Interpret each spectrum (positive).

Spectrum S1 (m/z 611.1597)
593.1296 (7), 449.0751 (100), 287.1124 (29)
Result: The ion is C27H31O16+. This scan alone may not settle the call. Retention 2159 s. CE 35.

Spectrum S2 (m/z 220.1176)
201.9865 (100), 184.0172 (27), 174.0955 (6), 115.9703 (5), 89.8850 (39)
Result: Best ion formula, uncertain: C9H18NO5+. This scan alone may not settle the call. Much of the strong signal is not assigned to this ion. Retention 1855 s. CE 35.

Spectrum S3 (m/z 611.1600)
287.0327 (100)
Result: Best ion formula, uncertain: C27H31O16+. This scan alone may not settle the call. Retention 1968 s. CE 35.

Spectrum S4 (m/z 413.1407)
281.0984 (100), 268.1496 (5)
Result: [M+H]+ of C15H20N6O8; best candidate, uncertain: N6-Threonylcarbamoyladenosine, CC(O)C(NC(=O)Nc1ncnc2c1ncn2C1OC(CO)C(O)C1O)C(=O)O. Retention 1990 s. CE 35.
Possible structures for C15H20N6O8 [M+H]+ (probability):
  N6-Threonylcarbamoyladenosine, CC(O)C(NC(=O)Nc1ncnc2c1ncn2C1OC(CO)C(O)C1O)C(=O)O: 65%
  something else: 35%

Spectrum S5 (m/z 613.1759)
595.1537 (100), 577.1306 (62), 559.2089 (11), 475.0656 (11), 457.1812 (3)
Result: Best ion formula, uncertain: C27H33O16+. Another ion of the same compound would help confirm this. Much of the strong signal is not assigned to this ion. Retention 2084 s. CE 35.

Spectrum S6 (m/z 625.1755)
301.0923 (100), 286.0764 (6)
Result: Best ion formula, uncertain: C28H33O16+. This scan alone may not settle the call. Retention 2084 s. CE 35.
Possible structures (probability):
  Peonidin-3,5-O-di-beta-glucoside, COc1cc(-c2[o+]c3cc(O)cc(OC4OC(CO)C(O)C(O)C4O)c3cc2OC2OC(CO)C(O)C(O)C2O)ccc1O as [M]+: 15%
  COc1cc(-c2[o+]c3cc(O)cc(O)c3cc2OC2OC(CO)C(O)C(O)C2OC2OC(CO)C(O)C(O)C2O)ccc1O as [M]+: 4%
  COc1cc(-c2[o+]c3cc(O)cc(O)c3cc2OC2OC(CO)C(OC3OC(CO)C(O)C(O)C3O)C(O)C2O)ccc1O as [M]+: 3%
  COc1cc(-c2[o+]c3cc(O)cc(O)c3cc2OC2OC(COC3OC(CO)C(O)C(O)C3O)C(O)C(O)C2O)ccc1O as [M]+: 3%
  COc1cc(O)c2c(=O)cc(-c3ccc(OC4OC(COC5OC(CO)C(O)C(O)C5O)C(O)C(O)C4O)c(O)c3)oc2c1 as [M+H]+: 3%
  something else: 72%
Annotated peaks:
  301.0923 C13H17O8+

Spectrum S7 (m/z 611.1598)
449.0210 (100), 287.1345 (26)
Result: The ion is C27H31O16+. This scan alone may not settle the call. Retention 2195 s. CE 35.
Annotated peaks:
  449.0210 C15H13O16+

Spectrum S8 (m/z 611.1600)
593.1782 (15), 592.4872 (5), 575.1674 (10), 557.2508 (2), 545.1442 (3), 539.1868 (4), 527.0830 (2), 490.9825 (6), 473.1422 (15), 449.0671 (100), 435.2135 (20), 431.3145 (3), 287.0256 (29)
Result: The ion is C27H31O16+. This scan alone may not settle the call. Retention 2216 s. CE 35.

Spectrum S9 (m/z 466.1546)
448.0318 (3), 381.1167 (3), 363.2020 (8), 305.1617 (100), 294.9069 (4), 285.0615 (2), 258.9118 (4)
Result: Ranked ion formulas (unconfirmed): C18H28NO13+ (57% of fragment height). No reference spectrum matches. Retention 1918 s. CE 35.

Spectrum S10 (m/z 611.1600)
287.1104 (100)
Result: Best ion formula, uncertain: C27H31O16+. This scan alone may not settle the call. Retention 1966 s. CE 35.

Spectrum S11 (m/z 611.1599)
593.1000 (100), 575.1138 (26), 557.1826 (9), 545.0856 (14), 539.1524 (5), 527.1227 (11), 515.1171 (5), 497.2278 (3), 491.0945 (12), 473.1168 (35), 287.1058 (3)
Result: Best ion formula, uncertain: C27H31O16+. This scan alone may not settle the call. Much of the strong signal is not assigned to this ion. Retention 2132 s. CE 35.

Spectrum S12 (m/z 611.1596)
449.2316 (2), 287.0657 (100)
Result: Best ion formula, uncertain: C27H31O16+. This scan alone may not settle the call. Much of the strong signal is not assigned to this ion. Retention 1964 s. CE 35.

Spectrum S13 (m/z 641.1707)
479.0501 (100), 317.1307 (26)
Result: Best ion formula, uncertain: C28H33O17+. This scan alone may not settle the call. Retention 2197 s. CE 35.

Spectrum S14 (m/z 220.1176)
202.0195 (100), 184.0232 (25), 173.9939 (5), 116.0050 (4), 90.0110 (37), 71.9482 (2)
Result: Best ion formula, uncertain: C9H18NO5+. Much of the strong signal is not assigned to this ion. Retention 1834 s. CE 35.

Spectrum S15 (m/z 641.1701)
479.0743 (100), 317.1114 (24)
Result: Best ion formula, uncertain: C28H33O17+. This scan alone may not settle the call. Much of the strong signal is not assigned to this ion. Retention 2220 s. CE 35.

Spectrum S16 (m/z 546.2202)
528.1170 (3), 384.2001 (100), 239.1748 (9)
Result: Ranked ion formulas (unconfirmed): C28H33N3NaO7+ (77% of fragment height). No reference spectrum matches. Retention 1909 s. CE 35.

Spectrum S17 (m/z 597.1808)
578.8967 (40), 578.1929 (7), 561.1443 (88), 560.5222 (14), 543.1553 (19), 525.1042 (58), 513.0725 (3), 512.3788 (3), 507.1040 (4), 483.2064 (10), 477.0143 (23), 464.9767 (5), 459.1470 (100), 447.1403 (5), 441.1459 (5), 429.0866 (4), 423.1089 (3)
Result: Best ion formula, uncertain: C27H33O15+. This scan alone may not settle the call. Much of the strong signal is not assigned to this ion. Retention 2150 s. CE 35.

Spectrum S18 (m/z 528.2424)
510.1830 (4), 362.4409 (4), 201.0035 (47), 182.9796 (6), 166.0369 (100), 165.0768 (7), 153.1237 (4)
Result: Formula: undetermined. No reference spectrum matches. Retention 1774 s. CE 35.

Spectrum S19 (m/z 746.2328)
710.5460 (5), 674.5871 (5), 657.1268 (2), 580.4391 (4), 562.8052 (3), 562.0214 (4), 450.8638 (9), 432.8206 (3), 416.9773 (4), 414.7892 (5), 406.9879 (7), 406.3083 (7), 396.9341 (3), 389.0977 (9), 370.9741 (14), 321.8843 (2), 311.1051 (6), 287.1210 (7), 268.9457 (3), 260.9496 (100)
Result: Best ion formula, uncertain: C26H45NNaO22+. Retention 1850 s. CE 35.
Annotated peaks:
  370.9741 C9H7O16+

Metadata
Listed for the study as a whole: Petroselinum crispum, blank sample
Mass spectrometer: LTQ-FT (Thermo Fisher Scientific)
This injection: treatment: greenhouse grown; tissue: shoot; organism: Petroselinum crispum
Project: LC-MS analysis of parsley
